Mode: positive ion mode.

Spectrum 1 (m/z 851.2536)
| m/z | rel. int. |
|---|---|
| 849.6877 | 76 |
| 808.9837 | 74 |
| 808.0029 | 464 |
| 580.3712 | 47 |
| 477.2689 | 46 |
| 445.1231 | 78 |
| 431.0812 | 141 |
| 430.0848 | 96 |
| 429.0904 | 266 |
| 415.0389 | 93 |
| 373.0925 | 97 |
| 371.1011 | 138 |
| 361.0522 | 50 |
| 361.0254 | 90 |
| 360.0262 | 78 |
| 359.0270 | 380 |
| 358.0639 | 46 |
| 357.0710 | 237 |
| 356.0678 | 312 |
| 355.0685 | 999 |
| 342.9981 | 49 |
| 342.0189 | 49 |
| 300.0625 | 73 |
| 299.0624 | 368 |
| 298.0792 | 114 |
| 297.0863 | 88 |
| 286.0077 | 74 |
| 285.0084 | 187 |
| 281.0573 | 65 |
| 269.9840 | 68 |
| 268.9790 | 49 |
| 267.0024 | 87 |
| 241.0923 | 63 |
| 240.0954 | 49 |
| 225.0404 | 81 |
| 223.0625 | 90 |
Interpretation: Reads as siloxane background ion. Eluted at 10.4 min.

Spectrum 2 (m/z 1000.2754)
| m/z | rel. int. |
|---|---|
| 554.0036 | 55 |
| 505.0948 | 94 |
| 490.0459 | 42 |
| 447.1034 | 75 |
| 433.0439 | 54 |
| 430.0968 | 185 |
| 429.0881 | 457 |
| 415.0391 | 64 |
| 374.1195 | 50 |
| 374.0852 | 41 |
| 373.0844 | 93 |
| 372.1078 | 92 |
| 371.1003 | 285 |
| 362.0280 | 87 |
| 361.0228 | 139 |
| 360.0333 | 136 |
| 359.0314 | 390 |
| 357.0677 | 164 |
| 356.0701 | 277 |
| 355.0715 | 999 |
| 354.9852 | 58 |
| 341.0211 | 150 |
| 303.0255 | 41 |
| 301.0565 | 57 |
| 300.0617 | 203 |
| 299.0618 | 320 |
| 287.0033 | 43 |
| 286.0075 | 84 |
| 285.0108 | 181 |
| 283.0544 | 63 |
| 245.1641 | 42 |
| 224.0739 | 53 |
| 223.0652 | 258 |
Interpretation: Reads as siloxane background ion. Eluted at 10.5 min.

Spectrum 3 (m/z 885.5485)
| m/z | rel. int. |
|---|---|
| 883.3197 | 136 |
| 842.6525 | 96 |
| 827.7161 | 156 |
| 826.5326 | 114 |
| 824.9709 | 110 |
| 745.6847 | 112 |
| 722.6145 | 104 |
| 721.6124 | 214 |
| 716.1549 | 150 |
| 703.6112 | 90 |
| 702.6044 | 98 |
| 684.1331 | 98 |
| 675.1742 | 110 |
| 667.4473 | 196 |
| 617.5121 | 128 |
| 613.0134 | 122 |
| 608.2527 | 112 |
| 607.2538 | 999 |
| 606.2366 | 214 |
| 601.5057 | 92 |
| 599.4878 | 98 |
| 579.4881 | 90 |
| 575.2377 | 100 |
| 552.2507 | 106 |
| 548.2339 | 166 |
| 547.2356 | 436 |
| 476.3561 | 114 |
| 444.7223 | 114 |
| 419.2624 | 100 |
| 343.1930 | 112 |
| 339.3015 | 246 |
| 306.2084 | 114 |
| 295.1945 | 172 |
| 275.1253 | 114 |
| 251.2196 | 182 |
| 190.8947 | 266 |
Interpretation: Tentative composition C55H73N4O6+. Eluted at 10.4 min.

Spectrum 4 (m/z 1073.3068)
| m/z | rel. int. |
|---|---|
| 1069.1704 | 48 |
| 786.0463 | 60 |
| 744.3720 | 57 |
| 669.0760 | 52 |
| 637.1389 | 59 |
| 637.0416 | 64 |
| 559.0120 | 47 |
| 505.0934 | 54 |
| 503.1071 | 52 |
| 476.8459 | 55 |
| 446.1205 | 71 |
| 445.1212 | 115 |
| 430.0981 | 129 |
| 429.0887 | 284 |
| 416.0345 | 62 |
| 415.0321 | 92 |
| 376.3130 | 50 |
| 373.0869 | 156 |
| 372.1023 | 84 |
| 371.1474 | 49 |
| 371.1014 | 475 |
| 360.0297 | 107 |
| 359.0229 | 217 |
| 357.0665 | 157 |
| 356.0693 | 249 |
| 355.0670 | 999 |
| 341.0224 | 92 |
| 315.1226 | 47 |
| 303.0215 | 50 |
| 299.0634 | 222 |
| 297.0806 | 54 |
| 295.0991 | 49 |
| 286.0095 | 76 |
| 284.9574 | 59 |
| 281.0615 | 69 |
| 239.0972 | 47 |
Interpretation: Reads as siloxane background ion. Eluted at 10.0 min.

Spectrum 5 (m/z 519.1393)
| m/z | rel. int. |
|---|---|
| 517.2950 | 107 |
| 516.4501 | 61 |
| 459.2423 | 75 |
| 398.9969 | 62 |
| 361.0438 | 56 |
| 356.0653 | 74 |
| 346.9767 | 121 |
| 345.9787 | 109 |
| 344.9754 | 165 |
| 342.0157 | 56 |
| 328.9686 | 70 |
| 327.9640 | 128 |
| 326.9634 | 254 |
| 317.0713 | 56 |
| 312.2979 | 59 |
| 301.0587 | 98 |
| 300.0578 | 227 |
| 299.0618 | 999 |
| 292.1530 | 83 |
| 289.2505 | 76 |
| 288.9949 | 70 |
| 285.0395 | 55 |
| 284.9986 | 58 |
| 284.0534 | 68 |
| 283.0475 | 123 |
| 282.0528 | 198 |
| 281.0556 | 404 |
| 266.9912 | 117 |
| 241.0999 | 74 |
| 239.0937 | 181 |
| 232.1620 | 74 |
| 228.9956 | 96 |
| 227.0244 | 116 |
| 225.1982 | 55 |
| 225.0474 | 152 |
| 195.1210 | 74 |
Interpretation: Reads as siloxane background ion. A better scan would help confirm this. Eluted at 10.0 min.

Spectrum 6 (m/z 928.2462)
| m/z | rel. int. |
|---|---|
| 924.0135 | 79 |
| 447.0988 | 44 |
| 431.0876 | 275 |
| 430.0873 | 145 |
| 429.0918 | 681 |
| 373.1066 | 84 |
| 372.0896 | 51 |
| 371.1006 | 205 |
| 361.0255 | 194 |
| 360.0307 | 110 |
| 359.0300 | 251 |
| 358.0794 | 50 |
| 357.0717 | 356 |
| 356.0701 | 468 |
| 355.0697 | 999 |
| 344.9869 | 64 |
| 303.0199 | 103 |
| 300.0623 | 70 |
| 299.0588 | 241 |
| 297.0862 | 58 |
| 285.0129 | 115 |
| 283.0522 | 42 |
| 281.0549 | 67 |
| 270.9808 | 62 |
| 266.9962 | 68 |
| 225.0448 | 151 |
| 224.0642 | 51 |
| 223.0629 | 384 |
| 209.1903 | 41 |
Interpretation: Reads as siloxane background ion. A better scan would help confirm this. Eluted at 10.1 min.

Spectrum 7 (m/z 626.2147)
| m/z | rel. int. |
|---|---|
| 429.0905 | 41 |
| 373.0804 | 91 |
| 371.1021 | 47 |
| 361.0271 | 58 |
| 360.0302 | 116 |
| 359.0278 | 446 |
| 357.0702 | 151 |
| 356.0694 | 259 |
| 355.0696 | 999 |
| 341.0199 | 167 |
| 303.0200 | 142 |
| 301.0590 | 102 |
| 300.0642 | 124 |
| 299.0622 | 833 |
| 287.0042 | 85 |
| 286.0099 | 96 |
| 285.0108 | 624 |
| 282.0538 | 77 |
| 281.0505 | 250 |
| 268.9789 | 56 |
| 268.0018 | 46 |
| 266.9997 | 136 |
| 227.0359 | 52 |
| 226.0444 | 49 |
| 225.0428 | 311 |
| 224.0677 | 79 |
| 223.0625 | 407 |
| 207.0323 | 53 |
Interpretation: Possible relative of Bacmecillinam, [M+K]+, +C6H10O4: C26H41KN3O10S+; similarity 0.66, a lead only. Eluted at 10.3 min.

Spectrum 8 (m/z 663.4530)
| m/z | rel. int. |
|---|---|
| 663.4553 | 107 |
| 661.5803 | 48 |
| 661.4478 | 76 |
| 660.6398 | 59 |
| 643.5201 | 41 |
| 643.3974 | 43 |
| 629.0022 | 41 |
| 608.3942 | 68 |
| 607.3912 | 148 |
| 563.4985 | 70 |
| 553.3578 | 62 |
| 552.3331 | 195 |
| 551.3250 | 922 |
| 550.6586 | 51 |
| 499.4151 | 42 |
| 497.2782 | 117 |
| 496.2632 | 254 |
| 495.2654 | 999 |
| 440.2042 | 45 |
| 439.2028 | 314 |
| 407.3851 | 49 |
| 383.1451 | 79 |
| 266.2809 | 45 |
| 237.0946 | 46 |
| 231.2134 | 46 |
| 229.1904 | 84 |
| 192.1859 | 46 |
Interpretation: Tentatively Tris(2,4-di-tert-butylphenyl)phosphate, CC(C)(C)c1ccc(OP(=O)(Oc2ccc(C(C)(C)C)cc2C(C)(C)C)Oc2ccc(C(C)(C)C)cc2C(C)(C)C)c(C(C)(C)C)c1 or a related isomer (C42H63O4P, [M+H]+). A better scan would help confirm this. Eluted at 10.0 min.
Peaks:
- 439.2028 C26H32O4P+
- 495.2654 C30H40O4P+ loss of C12H24
- 552.3331 C34H49O4P+•
- 607.3912 C38H56O4P+ loss of C4H8
- 663.4553 precursor
Possible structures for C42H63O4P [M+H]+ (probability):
- 39% Tris(2,4-di-tert-butylphenyl)phosphate, CC(C)(C)c1ccc(OP(=O)(Oc2ccc(C(C)(C)C)cc2C(C)(C)C)Oc2ccc(C(C)(C)C)cc2C(C)(C)C)c(C(C)(C)C)c1
- 61% something else

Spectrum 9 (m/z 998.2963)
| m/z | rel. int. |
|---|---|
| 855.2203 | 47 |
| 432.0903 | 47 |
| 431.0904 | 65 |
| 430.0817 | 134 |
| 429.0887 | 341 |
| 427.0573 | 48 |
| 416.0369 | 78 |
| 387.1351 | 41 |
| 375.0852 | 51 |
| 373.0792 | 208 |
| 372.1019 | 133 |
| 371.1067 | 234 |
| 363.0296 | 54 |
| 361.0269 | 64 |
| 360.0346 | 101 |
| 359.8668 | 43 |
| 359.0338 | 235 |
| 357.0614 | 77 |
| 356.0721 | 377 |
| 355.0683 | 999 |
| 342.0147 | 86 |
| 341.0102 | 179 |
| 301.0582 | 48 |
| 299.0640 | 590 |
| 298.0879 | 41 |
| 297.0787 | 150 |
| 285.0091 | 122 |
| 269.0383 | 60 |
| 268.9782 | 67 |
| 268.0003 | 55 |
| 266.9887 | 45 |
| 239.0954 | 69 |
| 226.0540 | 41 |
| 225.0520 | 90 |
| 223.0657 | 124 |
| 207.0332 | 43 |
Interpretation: Reads as siloxane background ion. Eluted at 10.5 min.

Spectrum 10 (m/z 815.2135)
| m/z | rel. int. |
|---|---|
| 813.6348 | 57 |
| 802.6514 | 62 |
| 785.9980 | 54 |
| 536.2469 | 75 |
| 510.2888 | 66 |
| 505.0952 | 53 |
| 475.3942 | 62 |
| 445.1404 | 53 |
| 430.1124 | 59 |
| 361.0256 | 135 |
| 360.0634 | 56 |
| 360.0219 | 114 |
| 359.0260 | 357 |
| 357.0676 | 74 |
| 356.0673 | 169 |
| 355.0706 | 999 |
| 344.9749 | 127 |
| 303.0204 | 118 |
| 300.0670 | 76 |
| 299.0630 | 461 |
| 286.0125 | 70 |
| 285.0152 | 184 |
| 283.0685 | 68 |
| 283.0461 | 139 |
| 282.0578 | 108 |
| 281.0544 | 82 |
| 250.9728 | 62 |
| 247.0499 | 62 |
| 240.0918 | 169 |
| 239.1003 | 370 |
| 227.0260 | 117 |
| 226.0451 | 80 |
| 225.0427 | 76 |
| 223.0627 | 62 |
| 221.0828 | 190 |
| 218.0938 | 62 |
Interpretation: Reads as siloxane background ion. A better scan would help confirm this. Eluted at 10.5 min.

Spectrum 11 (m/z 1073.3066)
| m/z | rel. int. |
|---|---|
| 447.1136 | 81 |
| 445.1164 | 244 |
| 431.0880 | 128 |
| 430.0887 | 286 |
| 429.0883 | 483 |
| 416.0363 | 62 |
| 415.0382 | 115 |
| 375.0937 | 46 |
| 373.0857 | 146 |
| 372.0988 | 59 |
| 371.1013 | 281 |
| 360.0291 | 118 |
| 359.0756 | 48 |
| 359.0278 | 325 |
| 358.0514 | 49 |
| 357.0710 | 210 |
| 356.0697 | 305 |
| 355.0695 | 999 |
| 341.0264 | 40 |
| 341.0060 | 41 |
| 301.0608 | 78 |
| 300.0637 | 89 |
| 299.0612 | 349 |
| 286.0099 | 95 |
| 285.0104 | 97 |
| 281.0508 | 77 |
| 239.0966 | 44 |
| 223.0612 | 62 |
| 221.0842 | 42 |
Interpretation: Reads as siloxane background ion. Eluted at 10.6 min.

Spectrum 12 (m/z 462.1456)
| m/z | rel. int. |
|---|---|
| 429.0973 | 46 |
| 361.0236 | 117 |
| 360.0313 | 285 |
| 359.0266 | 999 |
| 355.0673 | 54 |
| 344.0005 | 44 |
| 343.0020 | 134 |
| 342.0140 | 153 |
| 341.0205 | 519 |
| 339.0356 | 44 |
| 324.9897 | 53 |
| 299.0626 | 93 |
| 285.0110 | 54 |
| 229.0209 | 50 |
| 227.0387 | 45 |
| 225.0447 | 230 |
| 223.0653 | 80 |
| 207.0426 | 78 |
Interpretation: Reads as siloxane background ion. Eluted at 10.1 min.

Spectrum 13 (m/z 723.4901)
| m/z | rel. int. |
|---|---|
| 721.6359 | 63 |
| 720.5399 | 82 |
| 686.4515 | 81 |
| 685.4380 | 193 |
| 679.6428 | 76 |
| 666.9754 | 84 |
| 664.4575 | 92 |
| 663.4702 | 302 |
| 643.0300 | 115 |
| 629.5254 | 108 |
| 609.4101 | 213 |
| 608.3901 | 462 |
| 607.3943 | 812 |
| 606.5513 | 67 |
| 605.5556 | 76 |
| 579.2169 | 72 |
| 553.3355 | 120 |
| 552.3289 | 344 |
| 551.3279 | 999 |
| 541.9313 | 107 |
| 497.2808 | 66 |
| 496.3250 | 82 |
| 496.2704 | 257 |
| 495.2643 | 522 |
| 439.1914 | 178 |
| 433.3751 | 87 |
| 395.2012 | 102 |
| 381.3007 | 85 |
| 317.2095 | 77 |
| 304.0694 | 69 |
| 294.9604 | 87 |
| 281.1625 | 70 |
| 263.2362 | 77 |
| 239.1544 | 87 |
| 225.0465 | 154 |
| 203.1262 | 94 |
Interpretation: Tentative composition C39H73NaO8P+. Another ion of the same compound would help confirm this. Much of the strong signal is not assigned to this ion. Eluted at 10.0 min.

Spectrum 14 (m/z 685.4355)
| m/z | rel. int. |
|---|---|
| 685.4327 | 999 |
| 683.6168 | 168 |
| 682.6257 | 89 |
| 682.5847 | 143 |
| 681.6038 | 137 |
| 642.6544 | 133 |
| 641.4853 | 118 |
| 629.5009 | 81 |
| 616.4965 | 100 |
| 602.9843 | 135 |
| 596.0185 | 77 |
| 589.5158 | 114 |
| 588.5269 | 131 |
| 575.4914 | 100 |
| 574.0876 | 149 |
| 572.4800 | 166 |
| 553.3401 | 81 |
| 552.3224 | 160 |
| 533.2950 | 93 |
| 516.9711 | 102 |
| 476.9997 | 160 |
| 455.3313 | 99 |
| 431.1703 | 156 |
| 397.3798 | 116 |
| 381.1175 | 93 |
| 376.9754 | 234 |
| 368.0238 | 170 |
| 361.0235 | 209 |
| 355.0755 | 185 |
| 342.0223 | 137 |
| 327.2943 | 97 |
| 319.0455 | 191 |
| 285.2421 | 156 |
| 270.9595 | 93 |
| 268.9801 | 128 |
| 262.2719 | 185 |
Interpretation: Tentative composition C42H63NaO4P+. Another ion of the same compound would help confirm this. Much of the strong signal is not assigned to this ion. Eluted at 10.2 min.

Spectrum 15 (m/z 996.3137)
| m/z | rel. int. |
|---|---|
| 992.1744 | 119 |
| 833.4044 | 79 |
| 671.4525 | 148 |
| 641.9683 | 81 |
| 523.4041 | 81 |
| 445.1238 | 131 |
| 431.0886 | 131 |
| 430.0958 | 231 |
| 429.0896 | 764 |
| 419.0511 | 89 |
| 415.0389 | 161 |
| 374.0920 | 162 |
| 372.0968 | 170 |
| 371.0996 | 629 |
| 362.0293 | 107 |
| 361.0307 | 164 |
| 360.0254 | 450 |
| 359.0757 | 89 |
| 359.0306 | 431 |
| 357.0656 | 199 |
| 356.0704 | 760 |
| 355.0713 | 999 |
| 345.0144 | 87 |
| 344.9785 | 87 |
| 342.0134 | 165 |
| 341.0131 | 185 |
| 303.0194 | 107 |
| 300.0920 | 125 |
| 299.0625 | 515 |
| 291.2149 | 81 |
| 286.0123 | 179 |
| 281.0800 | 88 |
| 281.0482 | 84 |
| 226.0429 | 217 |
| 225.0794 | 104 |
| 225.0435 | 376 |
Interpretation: Reads as siloxane background ion. Eluted at 10.5 min.

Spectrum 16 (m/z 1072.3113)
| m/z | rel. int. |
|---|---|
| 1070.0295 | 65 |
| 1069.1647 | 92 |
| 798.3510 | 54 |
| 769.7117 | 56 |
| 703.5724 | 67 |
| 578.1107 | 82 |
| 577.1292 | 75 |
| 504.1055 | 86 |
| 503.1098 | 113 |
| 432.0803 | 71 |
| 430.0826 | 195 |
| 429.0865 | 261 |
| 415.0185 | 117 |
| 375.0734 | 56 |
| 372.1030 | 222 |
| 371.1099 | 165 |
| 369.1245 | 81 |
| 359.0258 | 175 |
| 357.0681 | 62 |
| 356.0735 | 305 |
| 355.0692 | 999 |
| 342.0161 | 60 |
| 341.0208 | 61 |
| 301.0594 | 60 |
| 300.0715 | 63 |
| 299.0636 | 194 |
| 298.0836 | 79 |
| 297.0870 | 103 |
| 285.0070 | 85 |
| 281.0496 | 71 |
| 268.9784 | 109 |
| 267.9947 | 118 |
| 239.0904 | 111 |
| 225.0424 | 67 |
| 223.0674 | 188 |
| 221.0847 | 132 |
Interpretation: Reads as siloxane background ion. A better scan would help confirm this. Eluted at 10.6 min.

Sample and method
MS platform: maXis
Study design: Fungus garden samples from the ant Trachymyrmex septentrionalis were collected at several sites and extracted for untargeted LC-MS/MS. The data serve as a test set for the Network Annotation Propagation tool, with no experimental comparison.
Sample: method: C18 reversed phase, ESI, maXis Q-TOF; run type: blank
Dataset: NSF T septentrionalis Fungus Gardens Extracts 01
